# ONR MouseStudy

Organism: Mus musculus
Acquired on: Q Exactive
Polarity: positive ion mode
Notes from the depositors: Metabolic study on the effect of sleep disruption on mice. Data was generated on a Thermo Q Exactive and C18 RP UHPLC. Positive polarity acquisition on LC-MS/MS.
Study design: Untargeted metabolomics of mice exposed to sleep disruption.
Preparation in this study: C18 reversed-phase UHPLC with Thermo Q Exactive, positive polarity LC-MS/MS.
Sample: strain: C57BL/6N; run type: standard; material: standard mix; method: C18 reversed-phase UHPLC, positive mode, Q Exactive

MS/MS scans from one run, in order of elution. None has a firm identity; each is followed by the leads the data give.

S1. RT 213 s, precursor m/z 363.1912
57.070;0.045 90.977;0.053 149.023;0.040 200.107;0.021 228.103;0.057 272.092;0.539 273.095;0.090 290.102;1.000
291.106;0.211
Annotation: Tentative formulas, best first: C19H27N2O5+, score 0.11.

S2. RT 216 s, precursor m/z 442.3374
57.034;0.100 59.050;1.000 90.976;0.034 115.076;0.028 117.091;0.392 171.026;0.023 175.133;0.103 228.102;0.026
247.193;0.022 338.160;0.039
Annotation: [M+NH4]+ of C21H44O8, probably PPG (7), CC(O)COC(C)COC(C)COC(C)COC(C)COC(C)COC(C)CO. Likely class: Organooxygen compounds. Estimated probability 0.85.
Chance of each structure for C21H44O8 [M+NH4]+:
PPG (7), CC(O)COC(C)COC(C)COC(C)COC(C)COC(C)COC(C)CO 0.85
CC(O)COCC(C)OCC(C)OCC(C)OCC(C)OCC(C)OCC(C)O 0.03
not listed 0.12
Peak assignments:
m/z 57.034 C3H5O+
m/z 59.050 C3H7O+
m/z 117.091 C6H13O2+
m/z 175.133 C9H19O3+

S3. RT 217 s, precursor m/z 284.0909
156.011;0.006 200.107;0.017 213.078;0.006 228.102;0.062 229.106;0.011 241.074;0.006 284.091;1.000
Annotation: Ion formula probably C16H14NO4+. Estimated probability 0.56.
Peak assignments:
m/z 200.107 C13H14NO+ loss of C3O3
m/z 228.102 C14H14NO2+ loss of C2O2
m/z 284.091 C16H14NO4+ (precursor)

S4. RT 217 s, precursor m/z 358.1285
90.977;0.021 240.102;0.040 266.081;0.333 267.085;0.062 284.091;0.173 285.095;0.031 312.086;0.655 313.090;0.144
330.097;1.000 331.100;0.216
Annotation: Ion C19H20NO6+, likely [M+H]+ of C19H19NO6; structure open. Estimated probability 0.88.
Chance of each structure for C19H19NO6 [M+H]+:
CCOC(=O)c1cn2c(cc1=O)-c1cc3c(cc1CC2)OCC(O)CO3 0.10
not listed 0.90
Peak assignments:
m/z 266.081 C16H12NO3+ loss of C3H8O3
m/z 284.091 C16H14NO4+ loss of C3H6O2
m/z 312.086 C17H14NO5+ loss of C2H6O
m/z 330.097 C17H16NO6+ loss of C2H4

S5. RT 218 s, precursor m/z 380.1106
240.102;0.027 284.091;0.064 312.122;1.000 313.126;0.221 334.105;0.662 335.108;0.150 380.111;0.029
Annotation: Ion formula probably C19H19NNaO6+. This ion alone may not settle the call. Estimated probability 0.89.
Peak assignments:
m/z 334.105 C18H17NNaO4+ loss of CH2O2
m/z 380.111 C19H19NNaO6+ (precursor)

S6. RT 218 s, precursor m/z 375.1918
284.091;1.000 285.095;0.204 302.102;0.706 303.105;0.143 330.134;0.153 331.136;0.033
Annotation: Ion formula probably C20H27N2O5+. Much of the strong signal is not assigned to this ion.

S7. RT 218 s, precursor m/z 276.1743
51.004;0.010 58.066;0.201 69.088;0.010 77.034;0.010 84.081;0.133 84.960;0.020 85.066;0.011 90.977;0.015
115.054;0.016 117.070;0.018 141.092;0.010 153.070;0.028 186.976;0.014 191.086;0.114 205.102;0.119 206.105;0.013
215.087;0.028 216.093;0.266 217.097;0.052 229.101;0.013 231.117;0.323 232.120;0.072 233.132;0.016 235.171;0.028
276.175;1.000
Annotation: [M+H]+ of C20H21N, probably cyclobenzaprine, CN(C)CCC=C1c2ccccc2C=Cc2ccccc21. Likely class: Dibenzocycloheptenes. Estimated probability 0.74.
Chance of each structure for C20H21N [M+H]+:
cyclobenzaprine, CN(C)CCC=C1c2ccccc2C=Cc2ccccc21 0.74
not listed 0.26
Peak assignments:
m/z 58.066 C3H8N+ dimethyliminium
m/z 84.081 C5H10N+
m/z 115.054 C9H7+
m/z 117.070 C9H9+
m/z 153.070 C12H9+
m/z 191.086 C15H11+ loss of C5H11N
m/z 205.102 C16H13+ (*C=C1c2ccccc2C=Cc2ccccc21)
m/z 216.093 C17H12+•
m/z 231.117 C18H15+ loss of C2H7N
m/z 233.132 C18H17+ loss of C2H5N
m/z 276.175 C20H22N+ (precursor)

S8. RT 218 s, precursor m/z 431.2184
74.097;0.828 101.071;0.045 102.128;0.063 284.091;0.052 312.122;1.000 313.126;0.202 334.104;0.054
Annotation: Ion formula probably C23H36KO5+. This ion alone may not settle the call. Much of the strong signal is not assigned to this ion.

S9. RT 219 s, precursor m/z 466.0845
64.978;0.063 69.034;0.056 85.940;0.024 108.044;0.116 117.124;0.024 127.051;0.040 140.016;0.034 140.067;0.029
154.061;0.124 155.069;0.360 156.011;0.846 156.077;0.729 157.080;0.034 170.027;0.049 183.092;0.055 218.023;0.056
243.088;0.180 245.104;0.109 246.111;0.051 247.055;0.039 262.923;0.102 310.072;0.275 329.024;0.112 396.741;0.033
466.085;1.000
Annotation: Tentatively COc1cc(NS(=O)(=O)c2ccc(NS(=O)(=O)c3ccc(N)cc3)cc2)nc(OC)n1 (C18H19N5O6S2, [M+H]+). Likely class: Benzene and substituted derivatives. Estimated probability 0.62.
Chance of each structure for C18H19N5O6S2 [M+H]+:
COc1cc(NS(=O)(=O)c2ccc(NS(=O)(=O)c3ccc(N)cc3)cc2)nc(OC)n1 0.62
COc1ncnc(NS(=O)(=O)c2ccc(NS(=O)(=O)c3ccc(N)cc3)cc2)c1OC 0.08
not listed 0.30
Peak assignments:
m/z 69.034 C4H5O+
m/z 108.044 C6H6NO+
m/z 127.051 C5H7N2O2+
m/z 140.016 C6H6NOS+
m/z 154.061 C6H8N3O2+
m/z 155.069 C6H9N3O2+•
m/z 156.011 C6H6NO2S+
m/z 156.077 C6H10N3O2+
m/z 170.027 C7H8NO2S+
m/z 466.085 C18H20N5O6S2+ (precursor)

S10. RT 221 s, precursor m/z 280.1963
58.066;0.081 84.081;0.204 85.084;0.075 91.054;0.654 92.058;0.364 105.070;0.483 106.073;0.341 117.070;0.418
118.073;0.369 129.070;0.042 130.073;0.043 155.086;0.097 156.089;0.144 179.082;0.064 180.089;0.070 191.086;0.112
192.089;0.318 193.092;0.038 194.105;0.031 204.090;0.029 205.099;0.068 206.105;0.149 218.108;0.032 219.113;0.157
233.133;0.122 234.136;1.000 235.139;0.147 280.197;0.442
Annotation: Fragments with one fitting formula: 58.066 C3H8N+.

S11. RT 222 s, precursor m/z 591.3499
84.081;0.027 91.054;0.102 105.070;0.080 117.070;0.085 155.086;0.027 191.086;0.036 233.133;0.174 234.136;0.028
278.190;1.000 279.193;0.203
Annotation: Fragments with one fitting formula: 117.070 C9H9+, 105.070 C8H9+, 91.054 C7H7+.

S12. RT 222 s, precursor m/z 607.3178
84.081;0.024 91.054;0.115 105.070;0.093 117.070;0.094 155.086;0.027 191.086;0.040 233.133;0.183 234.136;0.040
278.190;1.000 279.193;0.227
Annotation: Fragments with one fitting formula: 117.070 C9H9+, 105.070 C8H9+, 91.054 C7H7+.

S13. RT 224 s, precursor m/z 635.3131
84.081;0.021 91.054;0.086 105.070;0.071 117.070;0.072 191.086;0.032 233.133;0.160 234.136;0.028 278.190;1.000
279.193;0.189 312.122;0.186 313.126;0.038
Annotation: Fragments with one fitting formula: 117.070 C9H9+, 105.070 C8H9+, 91.054 C7H7+.

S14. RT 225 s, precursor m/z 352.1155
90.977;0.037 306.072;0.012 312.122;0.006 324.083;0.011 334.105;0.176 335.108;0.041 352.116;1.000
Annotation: Ion C18H19NNaO5+, likely [M+Na]+ of C18H19NO5; structure open. Estimated probability 0.74.
Peak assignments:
m/z 306.072 C16H13NNaO4+ loss of C2H6O
m/z 324.083 C16H15NNaO5+ loss of C2H4
m/z 334.105 C18H17NNaO4+ loss of H2O
m/z 352.116 C18H19NNaO5+ (precursor)

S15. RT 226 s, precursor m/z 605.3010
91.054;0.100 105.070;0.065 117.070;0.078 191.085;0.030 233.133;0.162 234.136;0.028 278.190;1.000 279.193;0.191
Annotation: Fragments with one fitting formula: 117.070 C9H9+, 105.070 C8H9+, 91.054 C7H7+.

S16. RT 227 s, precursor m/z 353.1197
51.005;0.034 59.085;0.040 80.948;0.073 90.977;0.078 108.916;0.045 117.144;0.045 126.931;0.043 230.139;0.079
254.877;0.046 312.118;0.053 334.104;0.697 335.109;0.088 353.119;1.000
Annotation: Ion formula probably C18H19NNaO5+. The selected precursor is its M+1 isotope peak. Estimated probability 0.83.

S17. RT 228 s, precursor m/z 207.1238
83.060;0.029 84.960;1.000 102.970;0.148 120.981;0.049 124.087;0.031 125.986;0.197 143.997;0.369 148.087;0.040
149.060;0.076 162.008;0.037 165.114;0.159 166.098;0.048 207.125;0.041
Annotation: Ion formula probably C10H15N4O+. This spectrum alone may not be enough to confirm it. Much of the strong signal is not assigned to this ion.

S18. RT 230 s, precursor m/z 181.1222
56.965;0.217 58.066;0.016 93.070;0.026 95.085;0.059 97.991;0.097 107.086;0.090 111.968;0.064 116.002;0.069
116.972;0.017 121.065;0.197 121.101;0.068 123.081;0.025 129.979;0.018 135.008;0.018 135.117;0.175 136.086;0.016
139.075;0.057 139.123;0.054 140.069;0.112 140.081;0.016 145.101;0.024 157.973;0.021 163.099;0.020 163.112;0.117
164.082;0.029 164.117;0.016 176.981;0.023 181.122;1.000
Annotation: Ion formula C11H17O2+; adduct and structure open. Estimated probability 1.00.
Peak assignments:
m/z 93.070 C7H9+ loss of C4H8O2
m/z 95.085 C7H11+ loss of C4H6O2
m/z 107.086 C8H11+ loss of C3H6O2
m/z 121.065 C8H9O+ loss of C3H8O
m/z 121.101 C9H13+ loss of C2H4O2
m/z 123.081 C8H11O+ loss of C3H6O
m/z 135.117 C10H15+ loss of CH2O2
m/z 139.075 C8H11O2+ loss of C3H6
m/z 145.101 C11H13+ loss of 2 H2O
m/z 163.112 C11H15O+ loss of H2O
m/z 181.122 C11H17O2+ (precursor)

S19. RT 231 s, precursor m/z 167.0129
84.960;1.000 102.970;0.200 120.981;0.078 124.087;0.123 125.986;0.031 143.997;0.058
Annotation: Likely inorganic or metal-containing ion. Estimated probability 0.80.
